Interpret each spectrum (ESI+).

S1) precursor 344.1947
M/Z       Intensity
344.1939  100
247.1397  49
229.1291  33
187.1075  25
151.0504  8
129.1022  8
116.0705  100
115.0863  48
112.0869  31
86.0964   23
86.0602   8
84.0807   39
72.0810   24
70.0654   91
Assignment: Best ion formula, uncertain: C14H26N5O5+. Retention time: 31 s.
Peak formulas, by exact mass: 70.0654 = C4H8N+ | 72.0810 = C4H10N+ | 84.0807 = C5H10N+ | 86.0602 = C4H8NO+ | 86.0964 = C5H12N+ | 112.0869 = C5H10N3+ | 115.0863 = C5H11N2O+ | 116.0705 = C5H10NO2+ | 129.1022 = C6H13N2O+ | 151.0504 = C7H7N2O2+ | 187.1075 = C8H15N2O3+ | 229.1291 = C9H17N4O3+ | 247.1397 = C9H19N4O4+ (loss of C5H7NO) | 344.1939 = precursor

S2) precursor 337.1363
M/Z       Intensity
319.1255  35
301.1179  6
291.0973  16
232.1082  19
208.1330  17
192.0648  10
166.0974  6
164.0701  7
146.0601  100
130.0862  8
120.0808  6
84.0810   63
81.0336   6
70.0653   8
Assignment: Mass differences fit H2O to 319.1255. By mass alone: 166.0974 C8H12N3O+, 130.0862 C6H12NO2+, 120.0808 C8H10N+, 84.0810 C5H10N+, 81.0336 C5H5O+, 70.0653 C4H8N+. Candidate ion formulas, none certain: C14H22N2NaO6+ 0.21. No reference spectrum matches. Retention time: 33 s.

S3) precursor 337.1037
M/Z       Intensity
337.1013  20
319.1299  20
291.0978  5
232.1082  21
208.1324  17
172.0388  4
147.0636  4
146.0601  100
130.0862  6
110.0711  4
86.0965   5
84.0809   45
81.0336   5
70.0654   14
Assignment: By mass alone: 130.0862 C6H12NO2+, 84.0809 C5H10N+, 81.0336 C5H5O+, 70.0654 C4H8N+. No formula scored well. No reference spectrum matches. Retention time: 34 s.

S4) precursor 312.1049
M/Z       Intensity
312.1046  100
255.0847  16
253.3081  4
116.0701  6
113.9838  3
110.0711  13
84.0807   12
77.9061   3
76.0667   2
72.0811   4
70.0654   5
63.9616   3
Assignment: By mass alone: 116.0701 C5H10NO2+, 110.0711 C5H8N3+, 84.0807 C5H10N+, 72.0811 C4H10N+, 70.0654 C4H8N+. No formula scored well. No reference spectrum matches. Retention time: 41 s.

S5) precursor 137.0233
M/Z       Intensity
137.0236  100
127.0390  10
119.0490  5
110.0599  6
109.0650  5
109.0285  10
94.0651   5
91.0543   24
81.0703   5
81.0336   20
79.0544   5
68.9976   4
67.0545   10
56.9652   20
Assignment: Ion formula C7H5O3+; adduct and structure open. Retention time: 43 s.

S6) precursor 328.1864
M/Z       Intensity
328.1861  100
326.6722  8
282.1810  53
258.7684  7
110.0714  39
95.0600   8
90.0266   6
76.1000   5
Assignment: Best ion formula, uncertain: C15H26N3O5+. Retention time: 73 s.
Peak formulas, by exact mass: 95.0600 = C5H7N2+ | 110.0714 = C5H8N3+ | 282.1810 = C14H24N3O3+ (loss of CH2O2) | 328.1861 = precursor

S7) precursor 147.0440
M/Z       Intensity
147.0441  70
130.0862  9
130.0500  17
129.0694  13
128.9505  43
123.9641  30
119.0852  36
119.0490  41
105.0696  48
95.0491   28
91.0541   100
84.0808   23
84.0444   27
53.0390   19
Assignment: Mass differences fit CO to 119.0490. By mass alone: 91.0541 C7H7+, 84.0808 C5H10N+, 84.0444 C4H6NO+, 53.0390 C4H5+. No formula scored well. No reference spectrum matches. Retention time: 79 s.

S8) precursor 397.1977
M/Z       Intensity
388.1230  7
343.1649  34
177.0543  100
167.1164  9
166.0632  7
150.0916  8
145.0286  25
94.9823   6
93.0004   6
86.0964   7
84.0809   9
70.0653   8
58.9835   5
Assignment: Likely formula C19H28N2O7 ([M+H]+, ion C19H29N2O7+). Retention time: 124 s.
Peak formulas, by exact mass: 70.0653 = C4H8N+ | 84.0809 = C5H10N+ | 86.0964 = C5H12N+ | 145.0286 = C9H5O2+ | 150.0916 = C9H12NO+ | 177.0543 = C10H9O3+ | 343.1649 = C19H23N2O4+ (loss of 3 H2O)

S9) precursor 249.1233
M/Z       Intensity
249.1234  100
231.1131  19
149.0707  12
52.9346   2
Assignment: Likely formula C13H16N2O3 ([M+H]+, ion C13H17N2O3+). Retention time: 124 s.
Peak formulas, by exact mass: 149.0707 = C8H9N2O+ | 231.1131 = C13H15N2O2+ (loss of H2O) | 249.1234 = precursor

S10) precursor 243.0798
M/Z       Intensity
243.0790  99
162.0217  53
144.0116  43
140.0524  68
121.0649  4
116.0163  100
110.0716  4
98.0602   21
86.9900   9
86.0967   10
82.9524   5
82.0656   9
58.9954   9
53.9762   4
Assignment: Best ion formula, uncertain: C10H15N2O3S+. This ion alone may not settle the call. Retention time: 124 s.
Peak formulas, by exact mass: 58.9954 = C2H3S+ | 82.0656 = C5H8N+ | 86.0967 = C5H12N+ | 86.9900 = C3H3OS+ | 98.0602 = C5H8NO+ | 116.0163 = C4H6NOS+ | 121.0649 = C8H9O+ | 140.0524 = C7H10NS+ | 144.0116 = C5H6NO2S+ (loss of C5H9NO) | 162.0217 = C5H8NO3S+ (loss of C5H7N) | 243.0790 = precursor

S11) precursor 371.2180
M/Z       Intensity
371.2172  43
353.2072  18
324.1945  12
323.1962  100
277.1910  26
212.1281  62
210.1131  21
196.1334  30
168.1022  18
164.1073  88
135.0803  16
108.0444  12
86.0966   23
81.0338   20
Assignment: Best ion formula, uncertain: C18H31N2O6+. Retention time: 126 s.
Peak formulas, by exact mass: 81.0338 = C5H5O+ | 86.0966 = C5H12N+ | 108.0444 = C6H6NO+ | 135.0803 = C9H11O+ | 164.1073 = C10H14NO+ | 168.1022 = C9H14NO2+ | 196.1334 = C11H18NO2+ | 210.1131 = C11H16NO3+ | 212.1281 = C11H18NO3+ | 277.1910 = C16H25N2O2+ (loss of C2H6O4) | 323.1962 = C17H27N2O4+ (loss of CH4O2) | 353.2072 = C18H29N2O5+ (loss of H2O) | 371.2172 = precursor

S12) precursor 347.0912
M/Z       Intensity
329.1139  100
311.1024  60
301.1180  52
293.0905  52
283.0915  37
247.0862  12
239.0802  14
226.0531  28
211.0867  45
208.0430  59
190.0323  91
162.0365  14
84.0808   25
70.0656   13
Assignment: Best ion formula, uncertain: C13H19N2O7S+. Retention time: 129 s.
Peak formulas, by exact mass: 70.0656 = C4H8N+ | 84.0808 = C5H10N+ | 162.0365 = C9H8NS+ | 190.0323 = C10H8NOS+ | 208.0430 = C10H10NO2S+ | 226.0531 = C10H12NO3S+ | 283.0915 = C12H15N2O6+ (loss of CH4OS)

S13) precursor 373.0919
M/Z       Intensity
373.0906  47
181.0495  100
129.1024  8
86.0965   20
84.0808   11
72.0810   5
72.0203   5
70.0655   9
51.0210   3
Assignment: By mass alone: 129.1024 C6H13N2O+, 86.0965 C5H12N+, 84.0808 C5H10N+, 70.0655 C4H8N+. Candidate ion formulas, none certain: C17H19ClN2NaO4+ 0.09. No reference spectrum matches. Retention time: 134 s.

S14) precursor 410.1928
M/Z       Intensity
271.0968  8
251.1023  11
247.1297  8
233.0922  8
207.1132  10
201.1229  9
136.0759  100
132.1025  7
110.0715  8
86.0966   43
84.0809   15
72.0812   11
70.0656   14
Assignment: Tentatively Tyr-Ile-Asp, CCC(C)C(NC(=O)C(N)Cc1ccc(O)cc1)C(=O)NC(CC(=O)O)C(=O)O or a related isomer (C19H27N3O7, [M+H]+). Retention time: 136 s.
Peak formulas, by exact mass: 70.0656 = C4H8N+ | 72.0812 = C4H10N+ | 84.0809 = C5H10N+ | 86.0966 = C5H12N+ | 110.0715 = C5H8N3+ | 132.1025 = C6H14NO2+ | 136.0759 = C8H10NO+ | 201.1229 = C9H17N2O3+ | 207.1132 = C11H15N2O2+ | 233.0922 = C12H13N2O3+ | 247.1297 = C10H19N2O5+ | 251.1023 = C12H15N2O4+ | 271.0968 = C16H15O4+

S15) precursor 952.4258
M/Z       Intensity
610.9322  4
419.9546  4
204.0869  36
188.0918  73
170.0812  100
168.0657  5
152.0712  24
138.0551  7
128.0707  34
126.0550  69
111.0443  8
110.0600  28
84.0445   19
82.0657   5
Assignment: By mass alone: 170.0812 C8H12NO3+, 168.0657 C8H10NO3+, 152.0712 C8H10NO2+, 138.0551 C7H8NO2+, 128.0707 C6H10NO2+, 126.0550 C6H8NO2+, 111.0443 C6H7O2+, 110.0600 C6H8NO+, 84.0445 C4H6NO+. No formula scored well. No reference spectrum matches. Retention time: 140 s.

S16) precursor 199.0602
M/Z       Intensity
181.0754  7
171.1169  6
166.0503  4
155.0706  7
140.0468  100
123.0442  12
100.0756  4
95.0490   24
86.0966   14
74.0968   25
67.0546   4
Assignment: By mass alone: 155.0706 C8H11O3+, 123.0442 C7H7O2+, 95.0490 C6H7O+. No formula scored well. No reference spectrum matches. Retention time: 141 s.

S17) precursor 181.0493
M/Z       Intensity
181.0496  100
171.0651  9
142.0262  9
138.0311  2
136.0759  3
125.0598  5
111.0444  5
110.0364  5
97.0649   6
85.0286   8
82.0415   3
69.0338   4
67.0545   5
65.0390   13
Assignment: [M+H-H2O]+ of C9H10O5; best candidate, uncertain: Syringic acid, COc1cc(C(=O)O)cc(OC)c1O. Retention time: 143 s.
Structure candidates for C9H10O5 [M+H-H2O]+, most likely first: Syringic acid, COc1cc(C(=O)O)cc(OC)c1O 0.54 | 3-Hydroxy-4,5-dimethoxybenzoic acid, COc1cc(C(=O)O)cc(O)c1OC 0.05 | not listed 0.41
Peak formulas, by exact mass: 65.0390 = C5H5+ | 67.0545 = C5H7+ | 69.0338 = C4H5O+ | 85.0286 = C4H5O2+ (loss of C5H4O2) | 97.0649 = C6H9O+ (loss of C3O3) | 110.0364 = C6H6O2+• | 111.0444 = C6H7O2+ (loss of C3H2O2) | 125.0598 = C7H9O2+ (loss of C2O2) | 138.0311 = C7H6O3+• | 142.0262 = C6H6O4+• | 181.0496 = precursor

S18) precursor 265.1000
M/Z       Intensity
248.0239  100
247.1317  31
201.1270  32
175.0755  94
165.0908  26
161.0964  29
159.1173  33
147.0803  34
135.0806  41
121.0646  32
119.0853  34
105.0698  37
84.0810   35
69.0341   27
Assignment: By mass alone: 159.1173 C12H15+, 135.0806 C9H11O+, 119.0853 C9H11+, 105.0698 C8H9+, 84.0810 C5H10N+, 69.0341 C4H5O+. No formula scored well. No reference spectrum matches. Retention time: 144 s.

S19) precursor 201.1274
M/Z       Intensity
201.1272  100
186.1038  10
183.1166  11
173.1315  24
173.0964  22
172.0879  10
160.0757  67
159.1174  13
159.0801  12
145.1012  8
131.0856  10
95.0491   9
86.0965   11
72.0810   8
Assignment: Mass differences fit H2O to 183.1166, C2H4 to 173.0964, C2H2O to 159.1174, C3H6 to 159.0801. By mass alone: 159.1174 C12H15+, 145.1012 C11H13+, 131.0856 C10H11+, 95.0491 C6H7O+. No formula scored well. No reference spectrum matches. Retention time: 148 s.

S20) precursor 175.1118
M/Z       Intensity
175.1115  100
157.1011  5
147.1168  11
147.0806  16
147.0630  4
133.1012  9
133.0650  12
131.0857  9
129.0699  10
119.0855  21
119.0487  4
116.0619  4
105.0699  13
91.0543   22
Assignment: Mass differences fit CO to 147.1168, C2H4 to 147.0806, C3H6 to 133.0650, C2H6O to 129.0699. By mass alone: 157.1011 C12H13+, 147.1168 C11H15+, 133.1012 C10H13+, 131.0857 C10H11+, 129.0699 C10H9+, 119.0855 C9H11+, 105.0699 C8H9+, 91.0543 C7H7+. No formula scored well. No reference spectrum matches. Retention time: 148 s.

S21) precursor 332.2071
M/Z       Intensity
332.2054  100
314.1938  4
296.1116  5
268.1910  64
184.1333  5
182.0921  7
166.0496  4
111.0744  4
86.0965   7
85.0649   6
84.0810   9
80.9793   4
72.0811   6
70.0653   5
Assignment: Mass differences fit CH2O2 + H2O to 268.1910. Candidate ion formulas, none certain: C16H30NO6+ 0.86. If right, neutral C16H29NO6, [M+H]+. Under C16H30NO6+: assigned ions: 268.1910 C15H26NO3+, 184.1333 C10H18NO2+, 166.0496 C8H8NO3+, 86.0965 C5H12N+, 85.0649 C5H9O+, 84.0810 C5H10N+, 72.0811 C4H10N+, 70.0653 C4H8N+. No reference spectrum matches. Retention time: 149 s.

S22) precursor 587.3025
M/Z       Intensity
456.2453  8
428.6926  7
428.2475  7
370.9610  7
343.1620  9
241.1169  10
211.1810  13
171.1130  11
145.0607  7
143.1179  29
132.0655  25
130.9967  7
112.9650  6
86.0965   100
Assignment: By mass alone: 171.1130 C8H15N2O2+, 145.0607 C5H9N2O3+, 143.1179 C7H15N2O+, 132.0655 C5H10NO3+, 86.0965 C5H12N+. No formula scored well. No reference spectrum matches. Retention time: 157 s.

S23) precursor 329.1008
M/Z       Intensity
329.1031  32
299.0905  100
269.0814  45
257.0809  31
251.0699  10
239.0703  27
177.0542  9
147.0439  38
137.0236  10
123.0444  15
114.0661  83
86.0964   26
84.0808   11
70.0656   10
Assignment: Mass differences fit CH2O to 299.0905. By mass alone: 123.0444 C7H7O2+, 114.0661 C4H8N3O+, 86.0964 C5H12N+, 84.0808 C5H10N+, 70.0656 C4H8N+. No formula scored well. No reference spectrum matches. Retention time: 163 s.

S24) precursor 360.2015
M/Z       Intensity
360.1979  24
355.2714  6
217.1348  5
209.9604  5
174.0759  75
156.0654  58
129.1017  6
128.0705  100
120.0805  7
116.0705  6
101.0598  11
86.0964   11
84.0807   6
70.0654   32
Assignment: Likely formula C17H29NO7 ([M+H]+, ion C17H30NO7+). Retention time: 165 s.
Peak formulas, by exact mass: 70.0654 = C4H8N+ | 84.0807 = C5H10N+ | 86.0964 = C5H12N+ | 101.0598 = C5H9O2+ | 116.0705 = C5H10NO2+ | 120.0805 = C8H10N+ | 128.0705 = C6H10NO2+ | 156.0654 = C7H10NO3+ | 174.0759 = C7H12NO4+ | 360.1979 = precursor

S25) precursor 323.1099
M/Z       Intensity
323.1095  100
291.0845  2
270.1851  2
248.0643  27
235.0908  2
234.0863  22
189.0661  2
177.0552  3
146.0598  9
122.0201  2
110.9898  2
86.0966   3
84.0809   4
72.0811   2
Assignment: By mass alone: 86.0966 C5H12N+, 84.0809 C5H10N+, 72.0811 C4H10N+. No formula scored well. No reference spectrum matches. Retention time: 168 s.

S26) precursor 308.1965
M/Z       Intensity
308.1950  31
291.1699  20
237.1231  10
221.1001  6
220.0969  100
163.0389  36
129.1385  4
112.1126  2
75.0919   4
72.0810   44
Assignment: [M+H]+ of C16H25N3O3; best candidate, uncertain: N-caffeoylspermidine, NCCCCNCCCNC(=O)C=Cc1ccc(O)c(O)c1. Retention time: 169 s.
Structure candidates for C16H25N3O3 [M+H]+, most likely first: N-caffeoylspermidine, NCCCCNCCCNC(=O)C=Cc1ccc(O)c(O)c1 0.54 | NCCCNCCCCNC(=O)C=Cc1ccc(O)c(O)c1 (in silico) 0.04 | not listed 0.42
Peak formulas, by exact mass: 72.0810 = C4H10N+ | 163.0389 = C9H7O3+ | 220.0969 = C12H14NO3+ (loss of C4H12N2) | 237.1231 = C12H17N2O3+ (loss of C4H9N) | 291.1699 = C16H23N2O3+ (loss of NH3) | 308.1950 = precursor

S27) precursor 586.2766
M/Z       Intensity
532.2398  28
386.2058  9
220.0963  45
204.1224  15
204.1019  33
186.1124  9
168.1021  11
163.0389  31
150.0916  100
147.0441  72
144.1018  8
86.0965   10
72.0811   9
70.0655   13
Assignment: By mass alone: 150.0916 C9H12NO+, 144.1018 C7H14NO2+, 86.0965 C5H12N+, 72.0811 C4H10N+, 70.0655 C4H8N+. Candidate ion formulas, none certain: C33H41NNaO7+ 0.17. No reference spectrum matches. Retention time: 170 s.

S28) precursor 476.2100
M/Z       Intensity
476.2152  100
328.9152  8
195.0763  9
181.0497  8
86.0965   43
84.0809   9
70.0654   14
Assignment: By mass alone: 86.0965 C5H12N+, 84.0809 C5H10N+, 70.0654 C4H8N+. No formula scored well. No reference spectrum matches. Retention time: 171 s.

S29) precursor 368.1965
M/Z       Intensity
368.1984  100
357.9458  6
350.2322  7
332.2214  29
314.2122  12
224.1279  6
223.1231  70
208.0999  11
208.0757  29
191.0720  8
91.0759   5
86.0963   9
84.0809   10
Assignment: Best ion formula, uncertain: C21H26N3O3+. Retention time: 174 s.
Peak formulas, by exact mass: 84.0809 = C5H10N+ | 86.0963 = C5H12N+ | 91.0759 = C4H11O2+ | 191.0720 = C14H9N+• | 208.0757 = C14H10NO+ | 208.0999 = C14H12N2+• | 223.1231 = C15H15N2+ | 368.1984 = precursor

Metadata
Organism: Mus musculus
Acquired on: Q Exactive
Preparation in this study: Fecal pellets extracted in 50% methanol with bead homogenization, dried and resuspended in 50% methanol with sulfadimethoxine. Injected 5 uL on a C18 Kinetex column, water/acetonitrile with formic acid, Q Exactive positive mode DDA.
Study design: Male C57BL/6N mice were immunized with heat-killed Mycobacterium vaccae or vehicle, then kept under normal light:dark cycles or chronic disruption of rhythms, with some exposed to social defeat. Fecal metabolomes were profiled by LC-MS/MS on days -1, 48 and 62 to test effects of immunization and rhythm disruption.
Sample metadata: treatment: heat-killed Mycobacterium vaccae immunization (vs vehicle); material: feces; time: day 48; social defeat: SHC; latitude and longitude as deposited: 40.10 N, 107.25 W; setting: normal light:dark cycle; strain: C57BL/6N; method: C18 reverse phase, positive mode, Q Exactive
Data set: ONR Primary - Stool
Keywords: GNPS, stool, sleep, metabolomics
MassIVE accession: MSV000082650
